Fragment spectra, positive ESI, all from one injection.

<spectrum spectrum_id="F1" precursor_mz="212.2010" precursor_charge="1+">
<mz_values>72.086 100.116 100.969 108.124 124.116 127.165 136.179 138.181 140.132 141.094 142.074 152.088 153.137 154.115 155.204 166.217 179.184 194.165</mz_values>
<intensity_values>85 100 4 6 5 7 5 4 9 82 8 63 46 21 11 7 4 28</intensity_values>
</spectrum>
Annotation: Tentative composition C13H26NO+. This scan alone may not settle the call. RT 1587 s.

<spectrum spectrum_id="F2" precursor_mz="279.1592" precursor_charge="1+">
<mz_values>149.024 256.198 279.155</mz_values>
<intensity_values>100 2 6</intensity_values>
<ann>"C8H5O3+" "" ""</ann>
</spectrum>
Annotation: Likely formula C16H22O4 ([M+H]+, ion C16H23O4+). Class: Benzene and substituted derivatives. Estimated probability 0.89. RT 1569 s.
Possible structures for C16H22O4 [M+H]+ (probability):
Diisobutyl phthalate, CC(C)COC(=O)c1ccccc1C(=O)OCC(C)C 0.30
Dibutyl phthalate, CCCCOC(=O)c1ccccc1C(=O)OCCCC 0.07
Octyl hydrogen phthalate, CCCCCCCCOC(=O)c1ccccc1C(=O)O 0.06
none of these 0.57

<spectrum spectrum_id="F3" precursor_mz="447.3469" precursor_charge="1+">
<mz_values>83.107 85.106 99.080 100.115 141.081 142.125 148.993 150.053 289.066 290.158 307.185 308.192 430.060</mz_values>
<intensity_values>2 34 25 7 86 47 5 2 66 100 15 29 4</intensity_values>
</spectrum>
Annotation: Tentative composition C28H47O4+. Some main peaks are unassigned, so the spectrum may be mixed. RT 1622 s.

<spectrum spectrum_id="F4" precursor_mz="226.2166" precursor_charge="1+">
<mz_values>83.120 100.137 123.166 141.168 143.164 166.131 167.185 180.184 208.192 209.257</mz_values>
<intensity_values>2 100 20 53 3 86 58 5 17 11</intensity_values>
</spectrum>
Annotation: Tentative composition C14H28NO+. This scan alone may not settle the call. RT 1622 s.

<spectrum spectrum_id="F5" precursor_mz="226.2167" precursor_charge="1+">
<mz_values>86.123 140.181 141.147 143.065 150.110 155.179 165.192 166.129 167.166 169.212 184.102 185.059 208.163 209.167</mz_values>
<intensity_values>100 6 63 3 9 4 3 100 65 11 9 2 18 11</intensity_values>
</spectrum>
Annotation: Tentative composition C14H28NO+. This scan alone may not settle the call. RT 1591 s.

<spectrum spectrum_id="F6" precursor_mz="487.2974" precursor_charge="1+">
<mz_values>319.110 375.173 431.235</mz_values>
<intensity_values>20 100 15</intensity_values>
<ann>"C17H20O4P+" "C21H28O4P+" "C25H36O4P+ (loss of C4H8)"</ann>
</spectrum>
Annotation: [M+H]+ of C29H43O4P; best candidate, uncertain: CC(C)(C)c1cc2c(c(C(C)(C)C)c1)OP(=O)(O)Oc1c(cc(C(C)(C)C)cc1C(C)(C)C)C2. Class: Organic phosphoric acids and derivatives. Estimated probability 0.54. RT 1625 s.
Possible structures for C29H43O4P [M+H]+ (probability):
CC(C)(C)c1cc2c(c(C(C)(C)C)c1)OP(=O)(O)Oc1c(cc(C(C)(C)C)cc1C(C)(C)C)C2 0.54
CC(C)(C)c1ccc2c(C(C)(C)C)c1Cc1c(C(C)(C)C)ccc(c1C(C)(C)C)OP(=O)(O)O2 0.04
COP1(=O)Oc2c(cc(C(C)(C)C)cc2C(C)(C)C)-c2cc(C(C)(C)C)cc(C(C)(C)C)c2O1 0.04
CC(C)(C)c1cc2c(c(C(C)(C)C)c1)Cc1c(cc(C(C)(C)C)cc1C(C)(C)C)OP(=O)(O)O2 0.04
none of these 0.34

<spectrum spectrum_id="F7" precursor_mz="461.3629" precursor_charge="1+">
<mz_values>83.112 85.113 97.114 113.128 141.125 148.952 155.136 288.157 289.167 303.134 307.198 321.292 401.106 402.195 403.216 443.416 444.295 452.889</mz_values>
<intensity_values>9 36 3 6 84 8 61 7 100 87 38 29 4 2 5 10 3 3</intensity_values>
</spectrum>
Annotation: Tentative composition C29H49O4+. This scan alone may not settle the call. Some main peaks are unassigned, so the spectrum may be mixed. RT 1609 s.

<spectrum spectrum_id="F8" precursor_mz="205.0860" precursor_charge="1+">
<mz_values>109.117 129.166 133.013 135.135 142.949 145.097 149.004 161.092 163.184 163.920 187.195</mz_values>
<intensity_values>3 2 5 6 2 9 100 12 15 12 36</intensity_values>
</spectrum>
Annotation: Tentative composition C12H13O3+. This scan alone may not settle the call. Some main peaks are unassigned, so the spectrum may be mixed. RT 1588 s.

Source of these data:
Acquired on: LTQ Velos ETD
Run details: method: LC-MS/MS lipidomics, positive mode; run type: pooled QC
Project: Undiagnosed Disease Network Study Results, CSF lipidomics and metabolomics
